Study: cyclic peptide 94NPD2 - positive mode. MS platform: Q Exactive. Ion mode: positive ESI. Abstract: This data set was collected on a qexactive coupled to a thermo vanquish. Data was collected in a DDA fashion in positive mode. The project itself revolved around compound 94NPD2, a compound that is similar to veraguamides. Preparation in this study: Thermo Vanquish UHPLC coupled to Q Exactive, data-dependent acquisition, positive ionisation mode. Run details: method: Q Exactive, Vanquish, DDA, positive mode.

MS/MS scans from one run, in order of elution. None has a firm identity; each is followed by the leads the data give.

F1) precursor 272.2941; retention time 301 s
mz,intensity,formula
272.295,100,precursor
62.061,19,C2H8NO+
57.070,14,C4H9+
71.086,11,C5H11+
95.016,10,
254.248,7,
95.086,7,C7H11+
237.185,5,
85.101,5,C6H13+
109.101,5,C8H13+
106.086,5,
88.076,5,C4H10NO+
81.070,4,C6H9+
255.231,4,
C17H38NO+; most likely C17H37NO as [M+H]+. No structure assigned. A better scan would help confirm this.
Structure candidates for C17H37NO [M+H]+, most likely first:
- 9% CCCCCCCCCCCCCC(C)NCCO (in silico)
- 7% 2-pentadecoxyethanamine, CCCCCCCCCCCCCCCOCCN
- 84% none of these

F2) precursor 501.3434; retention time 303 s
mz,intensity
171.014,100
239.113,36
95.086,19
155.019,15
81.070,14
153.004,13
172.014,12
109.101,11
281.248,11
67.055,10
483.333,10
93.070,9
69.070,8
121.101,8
Formula candidates: C28H45N4O4+ (score 0.09, explains 100%). By mass alone: 121.101 C9H13+, 109.101 C8H13+, 95.086 C7H11+, 93.070 C7H9+, 81.070 C6H9+, 69.070 C5H9+, 67.055 C5H7+.

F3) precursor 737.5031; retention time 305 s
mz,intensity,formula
737.504,100,precursor
381.244,29,C25H33O3+
116.962,6,
95.016,6,
59.050,4,C3H7O+
134.973,4,
327.272,4,
379.227,3,
341.252,3,
95.086,2,C7H11+
325.256,2,
115.964,2,
343.266,2,
136.968,1,
Likely PPG (12), CC(O)COC(C)COC(C)COC(C)COC(C)COC(C)COC(C)COC(C)COC(C)COC(C)COC(C)COC(C)CO (C36H74O13, [M+Na]+). Class: Organooxygen compounds. Another ion of the same compound would help confirm this.

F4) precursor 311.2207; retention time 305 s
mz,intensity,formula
95.016,100,
95.086,77,C7H11+
81.070,72,C6H9+
293.211,48,C18H29O3+
69.070,46,C5H9+
109.101,46,C8H13+
277.216,44,
57.070,43,C4H9+
99.044,43,C5H7O2+
71.086,41,C5H11+
95.049,39,C6H7O+
295.228,39,
83.086,37,C6H11+
107.086,36,C8H11+
Ion formula probably C18H31O4+.

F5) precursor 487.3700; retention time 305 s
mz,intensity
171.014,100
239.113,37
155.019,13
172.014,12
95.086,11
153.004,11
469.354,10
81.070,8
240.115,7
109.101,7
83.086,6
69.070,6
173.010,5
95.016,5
By mass alone: 109.101 C8H13+, 95.086 C7H11+, 83.086 C6H11+, 81.070 C6H9+, 69.070 C5H9+.

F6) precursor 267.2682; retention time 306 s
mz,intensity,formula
149.060,100,
95.086,78,C7H11+
109.101,55,C8H13+
81.070,51,C6H9+
83.086,40,C6H11+
57.070,33,C4H9+
69.070,30,C5H9+
123.117,30,C9H15+
97.101,29,C7H13+
105.034,27,
71.086,24,C5H11+
251.201,22,
67.055,20,C5H7+
121.101,18,C9H13+
Ion formula probably C18H35O+.

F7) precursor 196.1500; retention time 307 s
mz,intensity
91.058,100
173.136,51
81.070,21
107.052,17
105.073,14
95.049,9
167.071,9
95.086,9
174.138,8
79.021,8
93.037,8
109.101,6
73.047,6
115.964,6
No annotation.

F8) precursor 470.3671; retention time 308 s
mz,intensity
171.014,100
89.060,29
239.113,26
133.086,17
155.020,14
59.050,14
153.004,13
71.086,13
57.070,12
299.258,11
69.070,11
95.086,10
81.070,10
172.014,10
By mass alone: 95.086 C7H11+, 89.060 C4H9O2+, 81.070 C6H9+, 71.086 C5H11+, 69.070 C5H9+, 59.050 C3H7O+, 57.070 C4H9+.
